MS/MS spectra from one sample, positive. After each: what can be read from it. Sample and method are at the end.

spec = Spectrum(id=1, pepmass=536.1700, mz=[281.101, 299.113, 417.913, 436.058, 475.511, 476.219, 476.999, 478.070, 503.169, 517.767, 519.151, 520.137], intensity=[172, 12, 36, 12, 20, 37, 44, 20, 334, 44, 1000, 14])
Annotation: Reads as siloxane background ion. This scan alone may not settle the call. tR 78.5 min.

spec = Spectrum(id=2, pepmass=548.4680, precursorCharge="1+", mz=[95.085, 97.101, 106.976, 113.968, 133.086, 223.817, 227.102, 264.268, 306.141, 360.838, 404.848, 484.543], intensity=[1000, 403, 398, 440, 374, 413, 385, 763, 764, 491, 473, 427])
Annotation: Ion formula probably C34H62NO4+. tR 80.3 min.

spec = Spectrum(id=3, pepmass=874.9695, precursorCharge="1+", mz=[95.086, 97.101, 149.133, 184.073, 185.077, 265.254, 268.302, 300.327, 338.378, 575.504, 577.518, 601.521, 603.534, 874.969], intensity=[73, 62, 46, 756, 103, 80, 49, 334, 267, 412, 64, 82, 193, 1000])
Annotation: By mass alone: 149.133 C11H17+, 97.101 C7H13+, 95.086 C7H11+. tR 78.2 min.

spec = Spectrum(id=4, pepmass=461.3627, precursorCharge="1+", mz=[95.086, 109.101, 149.023, 181.083, 191.200, 222.978, 253.052, 255.121, 269.134, 315.074, 326.306, 361.229, 372.084, 442.448], intensity=[68, 50, 1000, 58, 46, 44, 53, 106, 45, 43, 50, 44, 49, 52], ann=["C7H11+", "C8H13+", "C8H5O3+", "", "", "", "", "", "", "", "", "", "", ""])
Annotation: Likely formula C29H48O4 ([M+H]+, ion C29H49O4+). This scan alone may not settle the call. tR 77.6 min.
Ranked candidates for C29H48O4 [M+H]+: 1-O-decyl 2-O-undecyl benzene-1,2-dicarboxylate, CCCCCCCCCCCOC(=O)c1ccccc1C(=O)OCCCCCCCCCC (15%); 2-henicosoxycarbonylbenzoic acid, CCCCCCCCCCCCCCCCCCCCCOC(=O)c1ccccc1C(=O)O (5%); something else (80%)

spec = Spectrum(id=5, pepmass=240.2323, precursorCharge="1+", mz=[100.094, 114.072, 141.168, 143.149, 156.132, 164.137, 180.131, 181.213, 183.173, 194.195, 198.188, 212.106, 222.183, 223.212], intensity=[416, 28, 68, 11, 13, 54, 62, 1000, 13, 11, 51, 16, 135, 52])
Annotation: Ion formula probably C15H30NO+. This scan alone may not settle the call. Some main peaks are unassigned, so the spectrum may be mixed. tR 79.1 min.

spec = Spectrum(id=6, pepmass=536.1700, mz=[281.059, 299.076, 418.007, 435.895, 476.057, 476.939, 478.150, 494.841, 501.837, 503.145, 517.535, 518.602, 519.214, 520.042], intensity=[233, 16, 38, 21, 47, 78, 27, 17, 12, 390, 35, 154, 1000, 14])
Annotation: Reads as siloxane background ion. This scan alone may not settle the call. tR 80.6 min.

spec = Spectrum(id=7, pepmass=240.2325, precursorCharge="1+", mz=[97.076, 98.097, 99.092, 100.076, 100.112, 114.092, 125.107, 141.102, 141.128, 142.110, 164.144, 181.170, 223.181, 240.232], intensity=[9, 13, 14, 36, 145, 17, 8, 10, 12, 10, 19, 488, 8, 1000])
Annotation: Ion formula probably C15H30NO+. tR 80.1 min.

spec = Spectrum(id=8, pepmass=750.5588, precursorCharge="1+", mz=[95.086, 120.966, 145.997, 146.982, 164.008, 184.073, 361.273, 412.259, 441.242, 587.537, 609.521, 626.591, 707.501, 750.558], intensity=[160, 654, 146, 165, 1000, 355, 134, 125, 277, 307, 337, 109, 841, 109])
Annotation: By mass alone: 95.086 C7H11+. tR 79.0 min.

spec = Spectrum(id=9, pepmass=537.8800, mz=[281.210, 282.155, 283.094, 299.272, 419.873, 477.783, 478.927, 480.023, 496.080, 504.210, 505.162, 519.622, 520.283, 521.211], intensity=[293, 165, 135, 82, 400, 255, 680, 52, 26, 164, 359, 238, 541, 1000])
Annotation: Reads as inorganic or metal-containing ion. This scan alone may not settle the call. tR 81.3 min.

spec = Spectrum(id=10, pepmass=461.3629, precursorCharge="1+", mz=[109.101, 123.080, 123.117, 137.058, 148.076, 149.023, 195.102, 222.964, 231.968, 232.209, 243.133, 255.121, 302.323, 360.844], intensity=[75, 76, 53, 64, 48, 1000, 81, 51, 59, 49, 51, 163, 49, 63], ann=["C8H13+", "C8H11O+", "C9H15+", "", "", "C8H5O3+", "C11H15O3+", "", "", "", "", "", "", ""])
Annotation: Tentatively 1-O-decyl 2-O-(9-methyldecyl) benzene-1,2-dicarboxylate, CCCCCCCCCCOC(=O)c1ccccc1C(=O)OCCCCCCCCC(C)C or a related isomer (C29H48O4, [M+H]+). This scan alone may not settle the call. tR 80.7 min.
Ranked candidates for C29H48O4 [M+H]+: 1-O-decyl 2-O-undecyl benzene-1,2-dicarboxylate, CCCCCCCCCCCOC(=O)c1ccccc1C(=O)OCCCCCCCCCC (22%); CCCCCCCCCCCCCCOC(=O)c1ccccc1C(=O)OC(C(C)C)C(C)C (4%); 2-O-heptan-2-yl 1-O-tetradecyl benzene-1,2-dicarboxylate, CCCCCCCCCCCCCCOC(=O)c1ccccc1C(=O)OC(C)CCCCC (3%); 1-O-decyl 2-O-(9-methyldecyl) benzene-1,2-dicarboxylate, CCCCCCCCCCOC(=O)c1ccccc1C(=O)OCCCCCCCCC(C)C (3%); something else (68%)

spec = Spectrum(id=11, pepmass=461.3621, precursorCharge="1+", mz=[115.059, 123.082, 123.117, 149.024, 181.085, 241.916, 255.121, 269.136, 322.830, 363.119, 363.348, 371.316, 380.401], intensity=[40, 51, 47, 1000, 55, 47, 90, 65, 48, 42, 65, 48, 40], ann=["", "", "C9H15+", "C8H5O3+", "", "", "", "", "", "", "", "C22H43O4+ (C7H6 lost)", ""])
Annotation: Ion formula probably C29H49O4+. This spectrum alone may not be enough to confirm it. tR 81.8 min.

spec = Spectrum(id=12, pepmass=226.2168, precursorCharge="1+", mz=[100.112, 105.034, 111.092, 123.117, 141.128, 143.118, 150.128, 155.118, 166.084, 166.159, 167.155, 169.134, 209.165, 226.217], intensity=[145, 9, 9, 32, 47, 8, 26, 9, 10, 19, 180, 9, 9, 1000], ann=["C6H14N+", "", "", "C9H15+", "C9H17O+ (C5H11N lost)", "", "", "", "", "C11H20N+ (C3H8O lost)", "", "", "", "C14H28NO+ (precursor)"])
Annotation: Ion formula probably C14H28NO+. This spectrum alone may not be enough to confirm it. tR 78.5 min.

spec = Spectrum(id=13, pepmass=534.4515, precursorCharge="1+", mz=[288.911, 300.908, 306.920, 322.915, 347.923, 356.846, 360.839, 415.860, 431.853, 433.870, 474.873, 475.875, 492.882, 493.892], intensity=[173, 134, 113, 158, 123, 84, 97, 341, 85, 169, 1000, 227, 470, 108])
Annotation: Ion formula probably C33H60NO4+. This scan alone may not settle the call. tR 81.9 min.

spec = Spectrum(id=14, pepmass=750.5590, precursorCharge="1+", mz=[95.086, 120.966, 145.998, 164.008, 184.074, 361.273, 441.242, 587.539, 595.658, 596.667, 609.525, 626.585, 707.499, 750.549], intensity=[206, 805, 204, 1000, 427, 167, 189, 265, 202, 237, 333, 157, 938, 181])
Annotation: By mass alone: 95.086 C7H11+. tR 78.0 min.

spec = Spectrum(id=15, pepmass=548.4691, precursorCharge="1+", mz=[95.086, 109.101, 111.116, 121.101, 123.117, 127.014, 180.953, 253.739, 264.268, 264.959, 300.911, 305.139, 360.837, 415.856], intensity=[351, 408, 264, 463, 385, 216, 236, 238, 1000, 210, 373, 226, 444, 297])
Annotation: Ion formula probably C34H62NO4+. tR 78.3 min.

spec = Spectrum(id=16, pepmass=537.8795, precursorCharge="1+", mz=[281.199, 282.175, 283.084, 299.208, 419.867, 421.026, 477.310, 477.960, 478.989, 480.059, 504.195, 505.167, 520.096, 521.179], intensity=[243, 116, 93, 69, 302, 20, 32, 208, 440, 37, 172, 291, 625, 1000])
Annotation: Reads as inorganic or metal-containing ion. This scan alone may not settle the call. tR 80.2 min.

spec = Spectrum(id=17, pepmass=461.3629, precursorCharge="1+", mz=[95.085, 135.101, 149.023, 167.034, 197.992, 212.761, 255.120, 269.136, 329.155, 387.210, 442.998], intensity=[61, 37, 1000, 56, 35, 37, 124, 59, 64, 35, 44], ann=["C7H11+", "", "C8H5O3+", "C8H7O4+", "", "", "", "", "", "", ""])
Annotation: Likely formula C29H48O4 ([M+H]+, ion C29H49O4+). tR 79.6 min.
Ranked candidates for C29H48O4 [M+H]+: 1-O-decyl 2-O-undecyl benzene-1,2-dicarboxylate, CCCCCCCCCCCOC(=O)c1ccccc1C(=O)OCCCCCCCCCC (16%); 2-henicosoxycarbonylbenzoic acid, CCCCCCCCCCCCCCCCCCCCCOC(=O)c1ccccc1C(=O)O (10%); 2-O-heptan-2-yl 1-O-tetradecyl benzene-1,2-dicarboxylate, CCCCCCCCCCCCCCOC(=O)c1ccccc1C(=O)OC(C)CCCCC (3%); something else (71%)

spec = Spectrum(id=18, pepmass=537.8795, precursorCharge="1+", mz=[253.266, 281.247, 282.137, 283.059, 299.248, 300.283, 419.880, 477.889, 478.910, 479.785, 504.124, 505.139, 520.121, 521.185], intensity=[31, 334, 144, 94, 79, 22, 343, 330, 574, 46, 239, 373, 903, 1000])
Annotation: Reads as inorganic or metal-containing ion. This scan alone may not settle the call. tR 79.2 min.

spec = Spectrum(id=19, pepmass=461.3627, precursorCharge="1+", mz=[109.101, 115.082, 123.042, 123.081, 132.057, 149.023, 157.099, 181.081, 197.078, 255.120, 311.044, 329.162, 358.711, 370.159], intensity=[64, 44, 79, 78, 43, 1000, 45, 52, 54, 152, 53, 56, 50, 45], ann=["C8H13+", "", "", "C8H11O+", "", "C8H5O3+", "", "", "", "", "", "", "", ""])
Annotation: Likely formula C29H48O4 ([M+H]+, ion C29H49O4+). This scan alone may not settle the call. tR 78.6 min.

spec = Spectrum(id=20, pepmass=226.2169, precursorCharge="1+", mz=[100.112, 105.034, 111.092, 123.117, 141.127, 143.118, 150.128, 155.118, 166.084, 166.159, 167.154, 169.134, 209.165, 226.217], intensity=[159, 12, 12, 36, 49, 10, 30, 11, 14, 22, 184, 9, 8, 1000], ann=["C6H14N+", "", "", "C9H15+", "C9H17O+ (C5H11N lost)", "", "", "", "", "C11H20N+ (C3H8O lost)", "", "", "", "C14H28NO+ (precursor)"])
Annotation: Ion formula probably C14H28NO+. This spectrum alone may not be enough to confirm it. tR 81.7 min.

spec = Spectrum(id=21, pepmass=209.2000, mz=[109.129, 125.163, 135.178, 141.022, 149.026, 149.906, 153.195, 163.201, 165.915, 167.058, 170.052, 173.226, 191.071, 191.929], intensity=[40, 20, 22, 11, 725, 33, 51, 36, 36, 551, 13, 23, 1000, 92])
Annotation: The ion is C13H25N2+. This scan alone may not settle the call. Some main peaks are unassigned, so the spectrum may be mixed. tR 79.6 min.

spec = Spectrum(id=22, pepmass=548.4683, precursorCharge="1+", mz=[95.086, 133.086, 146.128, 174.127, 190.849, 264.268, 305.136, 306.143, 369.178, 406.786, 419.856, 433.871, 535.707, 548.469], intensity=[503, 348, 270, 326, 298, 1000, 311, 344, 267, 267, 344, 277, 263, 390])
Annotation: Ion formula probably C34H62NO4+. tR 79.3 min.

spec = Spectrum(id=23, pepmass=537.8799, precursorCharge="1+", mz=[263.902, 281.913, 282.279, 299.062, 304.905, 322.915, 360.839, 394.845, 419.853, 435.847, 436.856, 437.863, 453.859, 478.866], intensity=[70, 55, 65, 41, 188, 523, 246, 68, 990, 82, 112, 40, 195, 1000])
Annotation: Reads as inorganic or metal-containing ion. tR 78.1 min.

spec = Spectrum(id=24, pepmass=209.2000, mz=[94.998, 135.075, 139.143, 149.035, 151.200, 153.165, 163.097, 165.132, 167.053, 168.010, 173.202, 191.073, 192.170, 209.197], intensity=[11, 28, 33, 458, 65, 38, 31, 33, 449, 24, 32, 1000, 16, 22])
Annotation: The ion is C13H25N2+. This scan alone may not settle the call. Some main peaks are unassigned, so the spectrum may be mixed. tR 80.6 min.

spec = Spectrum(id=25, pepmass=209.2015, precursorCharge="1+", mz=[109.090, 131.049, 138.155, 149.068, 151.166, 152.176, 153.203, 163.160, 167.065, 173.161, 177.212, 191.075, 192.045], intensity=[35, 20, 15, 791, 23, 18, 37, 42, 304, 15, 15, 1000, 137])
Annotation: The ion is C13H25N2+. This scan alone may not settle the call. Some main peaks are unassigned, so the spectrum may be mixed. tR 78.4 min.

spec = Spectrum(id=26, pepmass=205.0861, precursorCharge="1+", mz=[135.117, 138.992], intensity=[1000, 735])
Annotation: Ion formula probably C12H13O3+. This scan alone may not settle the call. tR 77.9 min.

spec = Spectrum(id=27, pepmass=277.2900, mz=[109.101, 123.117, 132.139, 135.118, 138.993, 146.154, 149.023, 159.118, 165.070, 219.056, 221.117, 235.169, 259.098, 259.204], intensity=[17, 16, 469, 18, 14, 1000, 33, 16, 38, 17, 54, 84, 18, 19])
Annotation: No annotation. tR 80.2 min.

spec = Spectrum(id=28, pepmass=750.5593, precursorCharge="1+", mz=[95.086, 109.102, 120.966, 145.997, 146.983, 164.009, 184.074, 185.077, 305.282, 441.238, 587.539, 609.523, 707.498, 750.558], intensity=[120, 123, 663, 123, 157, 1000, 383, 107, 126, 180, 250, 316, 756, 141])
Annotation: By mass alone: 109.102 C8H13+, 95.086 C7H11+. tR 80.1 min.

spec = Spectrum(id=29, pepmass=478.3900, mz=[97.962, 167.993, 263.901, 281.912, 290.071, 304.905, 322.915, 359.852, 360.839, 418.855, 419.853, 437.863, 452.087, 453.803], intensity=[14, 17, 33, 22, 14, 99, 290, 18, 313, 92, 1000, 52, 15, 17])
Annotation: Ion formula probably C29H52NO4+. This scan alone may not settle the call. Some main peaks are unassigned, so the spectrum may be mixed. tR 79.8 min.

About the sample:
Species: Homo sapiens
Mass spectrometer: LTQ Orbitrap Velos
Preparation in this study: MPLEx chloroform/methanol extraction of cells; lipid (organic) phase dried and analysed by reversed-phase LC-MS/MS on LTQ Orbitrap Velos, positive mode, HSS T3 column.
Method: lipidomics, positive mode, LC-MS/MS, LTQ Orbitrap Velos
Time: 48 h
Material: primary human airway epithelial cells
Extract: MPLEx chloroform/methanol, lipid phase
Treatment: icMERS-CoV infection
Project: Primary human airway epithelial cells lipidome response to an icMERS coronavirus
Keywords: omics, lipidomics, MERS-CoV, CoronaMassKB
